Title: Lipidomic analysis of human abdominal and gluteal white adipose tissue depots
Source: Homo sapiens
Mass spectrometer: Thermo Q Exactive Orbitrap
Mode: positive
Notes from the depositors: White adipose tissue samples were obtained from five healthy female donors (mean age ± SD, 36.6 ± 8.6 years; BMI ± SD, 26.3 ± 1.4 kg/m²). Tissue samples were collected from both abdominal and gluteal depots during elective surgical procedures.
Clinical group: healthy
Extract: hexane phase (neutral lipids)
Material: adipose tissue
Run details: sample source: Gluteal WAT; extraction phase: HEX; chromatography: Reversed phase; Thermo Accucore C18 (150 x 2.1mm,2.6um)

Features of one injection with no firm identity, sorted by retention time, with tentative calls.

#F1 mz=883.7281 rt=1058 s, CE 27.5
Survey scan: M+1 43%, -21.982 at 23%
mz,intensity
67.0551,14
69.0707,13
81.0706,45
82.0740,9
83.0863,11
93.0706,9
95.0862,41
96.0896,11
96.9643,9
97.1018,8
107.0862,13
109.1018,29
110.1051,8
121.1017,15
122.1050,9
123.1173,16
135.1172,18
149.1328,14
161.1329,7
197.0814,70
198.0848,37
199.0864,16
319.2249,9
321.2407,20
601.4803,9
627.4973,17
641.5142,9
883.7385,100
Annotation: Low-mass fragments fit 161.1329 C12H17+, 109.1018 C8H13+, 107.0862 C8H11+, 97.1018 C7H13+, 95.0862 C7H11+, 93.0706 C7H9+, 83.0863 C6H11+, 81.0706 C6H9+, 69.0707 C5H9+, 67.0551 C5H7+.

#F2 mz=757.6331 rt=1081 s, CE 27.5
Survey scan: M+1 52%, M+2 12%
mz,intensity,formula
57.0708,7,C4H9+
67.0551,4,C5H7+
69.0707,4,C5H9+
71.0863,8,C5H11+
81.0706,7,C6H9+
83.0863,6,C6H11+
85.1019,5,C6H13+
95.0862,9,C7H11+
97.1018,5,C7H13+
109.1017,7,C8H13+
121.1016,3,
123.1172,4,
135.1172,4,
453.3949,5,
475.3768,3,C28H52NaO4+
479.4108,10,
493.4264,7,
501.3926,10,C30H54NaO4+
507.4420,6,
509.4577,4,
515.4087,7,C31H56NaO4+
529.4246,5,C32H58NaO4+
531.4393,3,
535.4733,4,
557.4554,3,C34H62NaO4+
563.5038,3,C34H68NaO4+
577.5197,3,C35H70NaO4+
757.6331,100,precursor
Annotation: C46H86NaO6+; most likely C46H86O6 as [M+Na]+. No structure assigned. This scan alone may not settle the call.

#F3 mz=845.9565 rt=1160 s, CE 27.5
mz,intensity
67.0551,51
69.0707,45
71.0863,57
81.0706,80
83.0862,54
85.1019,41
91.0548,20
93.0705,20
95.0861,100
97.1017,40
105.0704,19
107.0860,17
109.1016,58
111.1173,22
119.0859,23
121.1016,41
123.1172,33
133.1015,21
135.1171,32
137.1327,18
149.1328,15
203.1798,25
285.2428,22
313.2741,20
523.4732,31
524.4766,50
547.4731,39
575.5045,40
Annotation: Low-mass fragments fit 137.1327 C10H17+, 133.1015 C10H13+, 119.0859 C9H11+, 111.1173 C8H15+, 109.1016 C8H13+, 107.0860 C8H11+, 105.0704 C8H9+, 97.1017 C7H13+, 95.0861 C7H11+, 93.0705 C7H9+, 91.0548 C7H7+, 85.1019 C6H13+, 83.0862 C6H11+, 81.0706 C6H9+, 71.0863 C5H11+, 69.0707 C5H9+, 67.0551 C5H7+. The spectrum may be mixed.

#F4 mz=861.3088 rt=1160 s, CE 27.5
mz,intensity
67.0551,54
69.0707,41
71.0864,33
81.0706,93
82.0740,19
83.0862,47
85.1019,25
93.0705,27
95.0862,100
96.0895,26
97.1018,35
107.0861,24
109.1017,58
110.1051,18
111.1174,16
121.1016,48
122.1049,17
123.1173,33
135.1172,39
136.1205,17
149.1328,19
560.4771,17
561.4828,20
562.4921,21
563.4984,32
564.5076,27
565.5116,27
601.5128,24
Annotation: Low-mass fragments fit 111.1174 C8H15+, 109.1017 C8H13+, 107.0861 C8H11+, 97.1018 C7H13+, 95.0862 C7H11+, 93.0705 C7H9+, 85.1019 C6H13+, 83.0862 C6H11+, 81.0706 C6H9+, 71.0864 C5H11+, 69.0707 C5H9+, 67.0551 C5H7+. The spectrum may be mixed.

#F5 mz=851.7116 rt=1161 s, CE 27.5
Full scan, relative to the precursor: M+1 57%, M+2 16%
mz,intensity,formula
67.0547,5,C5H7+
69.0704,6,C5H9+
81.0706,9,C6H9+
83.0863,8,C6H11+
93.0705,2,C7H9+
95.0862,8,C7H11+
96.9646,1,
97.1018,6,C7H13+
107.0861,2,C8H11+
109.1017,6,C8H13+
111.1174,3,C8H15+
121.1016,7,
123.1172,3,
135.1172,7,
137.1328,2,C10H17+
149.1328,3,
209.1904,1,C14H25O+
219.2111,2,C16H27+
237.2217,4,C16H29O+
247.2421,1,
265.2530,3,
547.4734,21,
569.4554,25,C35H62NaO4+
575.5046,19,
597.4866,22,C37H66NaO4+
603.5361,4,
625.5185,3,C39H70NaO4+
851.7115,100,precursor
Annotation: C53H96NaO6+; most likely C53H96O6 as [M+Na]+. No structure assigned.

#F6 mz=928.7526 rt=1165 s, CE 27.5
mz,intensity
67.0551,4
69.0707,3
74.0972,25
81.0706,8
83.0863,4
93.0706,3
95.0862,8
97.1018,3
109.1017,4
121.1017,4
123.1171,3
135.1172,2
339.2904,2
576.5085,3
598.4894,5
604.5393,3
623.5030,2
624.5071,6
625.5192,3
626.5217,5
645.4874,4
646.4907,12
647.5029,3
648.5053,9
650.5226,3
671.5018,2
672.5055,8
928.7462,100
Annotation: Low-mass fragments fit 109.1017 C8H13+, 97.1018 C7H13+, 95.0862 C7H11+, 93.0706 C7H9+, 83.0863 C6H11+, 81.0706 C6H9+, 74.0972 C4H12N+, 69.0707 C5H9+, 67.0551 C5H7+.

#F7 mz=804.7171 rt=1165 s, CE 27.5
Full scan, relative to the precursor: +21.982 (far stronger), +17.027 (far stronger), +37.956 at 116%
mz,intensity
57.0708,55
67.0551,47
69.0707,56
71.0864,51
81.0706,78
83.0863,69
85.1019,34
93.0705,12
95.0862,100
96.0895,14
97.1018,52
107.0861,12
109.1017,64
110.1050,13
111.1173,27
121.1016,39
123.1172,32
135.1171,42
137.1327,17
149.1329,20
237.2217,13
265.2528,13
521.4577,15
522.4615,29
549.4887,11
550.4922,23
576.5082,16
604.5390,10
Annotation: Tentative composition C51H95O6+.

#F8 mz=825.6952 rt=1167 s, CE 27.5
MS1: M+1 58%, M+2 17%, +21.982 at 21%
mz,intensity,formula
67.0551,5,C5H7+
69.0707,6,C5H9+
71.0863,5,C5H11+
81.0706,9,C6H9+
83.0863,7,C6H11+
85.1019,3,C6H13+
95.0862,10,C7H11+
97.1018,6,C7H13+
109.1017,7,C8H13+
111.1174,3,C8H15+
121.1017,5,
123.1173,5,
135.1172,5,
137.1329,2,C10H17+
149.1329,2,
237.2219,3,C16H29O+
265.2532,3,C18H33O+
521.4580,16,
543.4399,16,C33H60NaO4+
547.4735,7,
549.4892,13,
569.4554,7,C35H62NaO4+
571.4710,13,C35H64NaO4+
575.5050,7,
597.4868,7,C37H66NaO4+
603.5361,4,
625.5180,4,C39H70NaO4+
825.6960,100,precursor
Annotation: C51H94NaO6+; most likely C51H94O6 as [M+Na]+. No structure assigned. Class: Glycerolipids. This scan alone may not settle the call.

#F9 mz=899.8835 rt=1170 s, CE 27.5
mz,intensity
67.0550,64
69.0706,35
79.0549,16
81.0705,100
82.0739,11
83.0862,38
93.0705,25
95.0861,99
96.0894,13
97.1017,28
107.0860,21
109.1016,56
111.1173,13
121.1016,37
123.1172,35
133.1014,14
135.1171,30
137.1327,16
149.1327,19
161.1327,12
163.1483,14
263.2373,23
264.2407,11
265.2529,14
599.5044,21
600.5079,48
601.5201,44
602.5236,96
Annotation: Low-mass fragments fit 137.1327 C10H17+, 133.1014 C10H13+, 111.1173 C8H15+, 109.1016 C8H13+, 107.0860 C8H11+, 97.1017 C7H13+, 95.0861 C7H11+, 93.0705 C7H9+, 83.0862 C6H11+, 81.0705 C6H9+, 79.0549 C6H7+, 69.0706 C5H9+, 67.0550 C5H7+. The spectrum may be mixed.

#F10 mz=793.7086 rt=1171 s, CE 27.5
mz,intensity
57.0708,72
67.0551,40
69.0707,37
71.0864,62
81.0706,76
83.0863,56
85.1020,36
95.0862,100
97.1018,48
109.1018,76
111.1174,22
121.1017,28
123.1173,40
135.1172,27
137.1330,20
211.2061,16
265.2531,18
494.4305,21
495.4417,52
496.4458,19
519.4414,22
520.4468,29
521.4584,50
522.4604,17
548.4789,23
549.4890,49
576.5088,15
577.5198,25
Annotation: Low-mass fragments fit 137.1330 C10H17+, 111.1174 C8H15+, 109.1018 C8H13+, 97.1018 C7H13+, 95.0862 C7H11+, 85.1020 C6H13+, 83.0863 C6H11+, 81.0706 C6H9+, 71.0864 C5H11+, 69.0707 C5H9+, 67.0551 C5H7+, 57.0708 C4H9+.

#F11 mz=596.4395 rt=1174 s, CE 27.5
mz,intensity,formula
57.0707,4,C4H9+
69.0707,7,C5H9+
71.0862,4,C5H11+
83.0863,20,C6H11+
85.1018,4,
87.0448,5,C4H7O2+
89.0604,64,C4H9O2+
93.0704,6,C7H9+
95.0861,10,C7H11+
96.9621,6,
96.9653,7,
107.0710,5,C4H11O3+
107.0862,17,C8H11+
109.1018,4,C8H13+
121.1017,23,
123.1175,5,
125.0967,4,C8H13O+
133.0863,61,C6H13O3+
135.1172,100,
149.1178,13,
149.1329,14,
151.0969,5,C6H15O4+
177.1126,14,C8H17O4+
191.1797,23,C14H23+
195.1232,12,C8H19O5+
239.1495,15,C10H23O6+
283.1759,11,C12H27O7+
327.2009,4,
Annotation: Tentative composition C30H62NO10+.

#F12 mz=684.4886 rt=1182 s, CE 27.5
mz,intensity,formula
55.0187,15,C3H3O+
57.0708,10,C4H9+
69.0707,15,C5H9+
71.0863,9,C5H11+
73.0292,13,C3H5O2+
81.0706,10,C6H9+
83.0862,18,C6H11+
85.1019,11,C6H13+
89.0604,62,C4H9O2+
91.0580,19,
95.0861,17,C7H11+
96.9641,16,
107.0862,24,C8H11+
109.1017,16,C8H13+
115.0217,11,
121.1018,23,
133.0863,69,C6H13O3+
135.1172,100,
143.0163,30,
149.1329,14,
167.0558,9,C5H11O6+
177.1126,11,C8H17O4+
191.1800,25,C14H23+
195.1236,9,C8H19O5+
225.0435,9,
239.0955,11,C15H13NO2+•
359.0292,36,
419.0877,10,
Annotation: Tentative composition C34H70NO12+.
Possible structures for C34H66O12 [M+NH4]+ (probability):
  CC(C)CC(C)(C#CC(C)(CC(C)C)OCCOCCOCCOCCOCCO)OCCOCCOCCOCCOCCO (0.21)
  not listed (0.79)

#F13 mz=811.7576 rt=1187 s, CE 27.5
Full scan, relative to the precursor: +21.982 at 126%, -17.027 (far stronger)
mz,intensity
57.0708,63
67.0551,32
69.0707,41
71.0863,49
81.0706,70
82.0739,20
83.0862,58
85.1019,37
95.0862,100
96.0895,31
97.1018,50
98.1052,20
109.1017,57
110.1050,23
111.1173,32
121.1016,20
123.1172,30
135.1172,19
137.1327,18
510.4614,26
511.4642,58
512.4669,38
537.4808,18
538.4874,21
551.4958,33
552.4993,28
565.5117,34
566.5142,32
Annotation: Low-mass fragments fit 137.1327 C10H17+, 111.1173 C8H15+, 109.1017 C8H13+, 97.1018 C7H13+, 95.0862 C7H11+, 85.1019 C6H13+, 83.0862 C6H11+, 81.0706 C6H9+, 71.0863 C5H11+, 69.0707 C5H9+, 67.0551 C5H7+, 57.0708 C4H9+.

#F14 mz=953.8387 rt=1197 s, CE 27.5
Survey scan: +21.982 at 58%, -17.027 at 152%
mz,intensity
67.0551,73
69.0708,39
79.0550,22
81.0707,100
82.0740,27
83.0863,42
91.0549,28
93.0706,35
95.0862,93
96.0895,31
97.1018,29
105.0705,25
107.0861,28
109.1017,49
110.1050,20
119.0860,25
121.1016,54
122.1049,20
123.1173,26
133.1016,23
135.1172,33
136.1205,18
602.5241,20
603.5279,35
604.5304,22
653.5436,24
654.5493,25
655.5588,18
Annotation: Low-mass fragments fit 133.1016 C10H13+, 119.0860 C9H11+, 109.1017 C8H13+, 107.0861 C8H11+, 105.0705 C8H9+, 97.1018 C7H13+, 95.0862 C7H11+, 93.0706 C7H9+, 91.0549 C7H7+, 83.0863 C6H11+, 81.0707 C6H9+, 79.0550 C6H7+, 69.0708 C5H9+, 67.0551 C5H7+.

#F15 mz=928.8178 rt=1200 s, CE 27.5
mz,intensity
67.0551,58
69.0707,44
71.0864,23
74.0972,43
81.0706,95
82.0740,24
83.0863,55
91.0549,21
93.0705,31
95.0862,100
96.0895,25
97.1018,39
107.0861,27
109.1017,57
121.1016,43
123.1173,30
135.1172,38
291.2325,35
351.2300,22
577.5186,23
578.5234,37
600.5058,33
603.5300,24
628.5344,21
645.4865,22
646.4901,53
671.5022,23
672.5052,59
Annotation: Low-mass fragments fit 109.1017 C8H13+, 107.0861 C8H11+, 97.1018 C7H13+, 95.0862 C7H11+, 93.0705 C7H9+, 91.0549 C7H7+, 83.0863 C6H11+, 81.0706 C6H9+, 74.0972 C4H12N+, 71.0864 C5H11+, 69.0707 C5H9+, 67.0551 C5H7+. The spectrum may be mixed.

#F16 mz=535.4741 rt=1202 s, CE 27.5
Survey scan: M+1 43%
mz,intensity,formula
55.0552,12,C4H7+
57.0708,80,C4H9+
67.0551,43,C5H7+
69.0708,57,C5H9+
71.0864,70,C5H11+
79.0550,6,C6H7+
81.0707,79,C6H9+
83.0863,60,C6H11+
85.1019,46,C6H13+
93.0706,11,C7H9+
95.0862,100,C7H11+
97.1018,49,C7H13+
107.0861,11,C8H11+
109.1018,56,C8H13+
111.0810,5,C7H11O+
111.1174,22,C8H15+
121.1017,36,
123.1173,34,
125.1330,5,C9H17+
135.1172,30,
137.1329,17,C10H17+
149.1329,12,
151.1485,5,C11H19+
163.1485,5,C12H19+
219.2113,6,C16H27+
225.2218,6,C15H29O+
237.2218,11,C16H29O+
535.4737,49,precursor
Annotation: C34H63O4+; most likely C34H64O5 as [M+H-H2O]+. No structure assigned. Class: Glycerolipids.

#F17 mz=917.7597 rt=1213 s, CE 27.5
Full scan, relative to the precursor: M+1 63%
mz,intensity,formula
67.0551,6,C5H7+
69.0707,6,C5H9+
71.0864,3,C5H11+
74.0972,8,
81.0706,11,C6H9+
83.0863,7,C6H11+
93.0706,4,C7H9+
95.0862,11,C7H11+
97.1018,6,C7H13+
101.9736,4,
109.1018,7,C8H13+
121.1017,6,
123.1173,3,
135.1173,6,
149.1329,3,
305.2481,11,C20H33O2+
306.2518,6,
578.5250,3,
599.5042,4,C37H68NaO4+
606.5550,5,
611.5034,4,C38H68NaO4+
613.5202,6,
615.5363,4,
621.4870,6,C39H66NaO4+
635.5026,10,C40H68NaO4+
637.5182,7,C40H70NaO4+
639.5338,3,C40H72NaO4+
917.7589,100,precursor
Annotation: Tentative composition C58H102NaO6+.

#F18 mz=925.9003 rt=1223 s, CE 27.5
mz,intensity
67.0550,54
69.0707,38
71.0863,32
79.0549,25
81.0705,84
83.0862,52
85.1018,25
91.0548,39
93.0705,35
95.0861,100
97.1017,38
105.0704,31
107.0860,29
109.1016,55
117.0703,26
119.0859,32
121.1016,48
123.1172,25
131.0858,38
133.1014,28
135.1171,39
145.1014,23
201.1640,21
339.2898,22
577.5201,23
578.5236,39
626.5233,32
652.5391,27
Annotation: Low-mass fragments fit 145.1014 C11H13+, 133.1014 C10H13+, 131.0858 C10H11+, 119.0859 C9H11+, 117.0703 C9H9+, 109.1016 C8H13+, 107.0860 C8H11+, 105.0704 C8H9+, 97.1017 C7H13+, 95.0861 C7H11+, 93.0705 C7H9+, 91.0548 C7H7+, 85.1018 C6H13+, 83.0862 C6H11+, 81.0705 C6H9+, 79.0549 C6H7+, 71.0863 C5H11+, 69.0707 C5H9+, 67.0550 C5H7+. The spectrum may be mixed.

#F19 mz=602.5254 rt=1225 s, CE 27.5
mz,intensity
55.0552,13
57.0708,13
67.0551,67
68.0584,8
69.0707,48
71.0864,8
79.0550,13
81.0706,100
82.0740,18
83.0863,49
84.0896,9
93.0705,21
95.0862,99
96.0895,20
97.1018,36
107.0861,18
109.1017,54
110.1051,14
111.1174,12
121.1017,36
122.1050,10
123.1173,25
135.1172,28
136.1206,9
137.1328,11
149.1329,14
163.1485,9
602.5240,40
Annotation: Low-mass fragments fit 163.1485 C12H19+, 137.1328 C10H17+, 111.1174 C8H15+, 109.1017 C8H13+, 107.0861 C8H11+, 97.1018 C7H13+, 95.0862 C7H11+, 93.0705 C7H9+, 83.0863 C6H11+, 81.0706 C6H9+, 79.0550 C6H7+, 71.0864 C5H11+, 69.0707 C5H9+, 67.0551 C5H7+, 57.0708 C4H9+. Formula candidates: C37H68N3O3+ (86% of fragment height).
